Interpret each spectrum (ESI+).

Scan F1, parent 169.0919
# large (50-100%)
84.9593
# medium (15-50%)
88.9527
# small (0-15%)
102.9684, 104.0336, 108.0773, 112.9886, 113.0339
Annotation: Not annotated. RT = 279 s

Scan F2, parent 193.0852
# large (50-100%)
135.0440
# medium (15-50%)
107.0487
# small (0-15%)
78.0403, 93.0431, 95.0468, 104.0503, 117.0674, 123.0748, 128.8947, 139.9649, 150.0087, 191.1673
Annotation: Likely formula C11H12O3 ([M+H]+, ion C11H13O3+). RT = 248 s.
Chance of each structure for C11H12O3 [M+H]+: Piperonyl acetone, CC(=O)CCc1ccc2c(c1)OCO2 0.16; not listed 0.84
Peak formulas, by exact mass: 135.0440 = C8H7O2+; 107.0487 = C7H7O+

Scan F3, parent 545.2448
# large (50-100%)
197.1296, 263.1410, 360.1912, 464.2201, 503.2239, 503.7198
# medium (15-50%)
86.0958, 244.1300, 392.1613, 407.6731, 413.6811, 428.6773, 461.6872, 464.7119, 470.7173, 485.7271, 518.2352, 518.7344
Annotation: Ranked ion formulas (unconfirmed): C32H34FN2O5+ (score 1.00, explains 58%). Top candidate: [M+H]+ of C32H33FN2O5. Under C32H34FN2O5+: fragment formulas: 518.2352 C31H33FNO5+, 503.2239 C31H32FO5+, 464.2201 C31H30NO3+, 263.1410 C11H20FN2O4+, 86.0958 C5H12N+. Neutral losses: HCN to 518.2352. RT = 179 s

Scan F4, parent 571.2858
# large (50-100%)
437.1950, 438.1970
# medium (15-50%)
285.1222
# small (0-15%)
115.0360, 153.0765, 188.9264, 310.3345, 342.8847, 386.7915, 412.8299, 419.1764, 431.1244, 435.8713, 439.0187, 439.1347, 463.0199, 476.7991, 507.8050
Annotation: Ranked ion formulas (unconfirmed): C27H43N2O11+ (score 0.29, explains 42%). RT = 330 s

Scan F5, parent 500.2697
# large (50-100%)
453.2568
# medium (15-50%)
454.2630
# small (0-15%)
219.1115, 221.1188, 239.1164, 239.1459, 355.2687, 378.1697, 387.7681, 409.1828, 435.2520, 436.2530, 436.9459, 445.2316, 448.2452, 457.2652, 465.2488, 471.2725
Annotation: No annotation. RT = 298 s

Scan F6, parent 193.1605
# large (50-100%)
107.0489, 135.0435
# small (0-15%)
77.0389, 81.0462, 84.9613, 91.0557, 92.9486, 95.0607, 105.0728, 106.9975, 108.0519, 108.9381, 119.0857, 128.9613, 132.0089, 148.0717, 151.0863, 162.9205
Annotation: Low-mass fragments fit 119.0857 C9H11+, 77.0389 C6H5+. RT = 274 s

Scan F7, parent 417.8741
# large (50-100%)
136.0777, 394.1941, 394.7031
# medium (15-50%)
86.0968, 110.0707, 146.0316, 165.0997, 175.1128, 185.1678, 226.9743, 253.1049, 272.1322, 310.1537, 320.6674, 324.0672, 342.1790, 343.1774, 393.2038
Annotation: Low-mass fragments fit 110.0707 C5H8N3+, 86.0968 C5H12N+. Often a marker: 110.0707 (histidine immonium), 86.0968 (leucine or isoleucine immonium); isomers are possible. RT = 184 s

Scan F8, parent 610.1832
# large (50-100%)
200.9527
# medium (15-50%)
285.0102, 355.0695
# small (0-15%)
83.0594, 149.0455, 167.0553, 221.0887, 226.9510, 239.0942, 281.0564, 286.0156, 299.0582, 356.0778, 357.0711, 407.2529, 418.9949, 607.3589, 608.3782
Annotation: Likely siloxane background ion. RT = 416 s

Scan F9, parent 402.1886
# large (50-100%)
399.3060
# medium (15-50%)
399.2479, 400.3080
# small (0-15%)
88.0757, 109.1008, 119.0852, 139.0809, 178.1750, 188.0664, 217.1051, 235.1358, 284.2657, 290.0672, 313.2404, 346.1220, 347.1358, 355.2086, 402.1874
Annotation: Low-mass fragments fit 119.0852 C9H11+, 109.1008 C8H13+, 88.0757 C4H10NO+. RT = 408 s

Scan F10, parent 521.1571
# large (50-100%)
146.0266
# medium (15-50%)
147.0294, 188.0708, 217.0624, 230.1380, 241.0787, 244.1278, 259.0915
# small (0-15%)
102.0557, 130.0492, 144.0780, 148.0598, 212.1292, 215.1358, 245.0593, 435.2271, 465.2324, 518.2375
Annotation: Low-mass fragments fit 130.0492 C5H8NO3+, 102.0557 C4H8NO2+. RT = 121 s

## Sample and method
Species: Cutibacterium acnes
MS platform: maXis
Time: 72 h anaerobic incubation
Extract: methanol
Strain: Propionibacterium acnes HL046PA2
Method: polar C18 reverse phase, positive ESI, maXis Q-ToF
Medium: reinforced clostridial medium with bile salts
Material: bacterial culture
Project: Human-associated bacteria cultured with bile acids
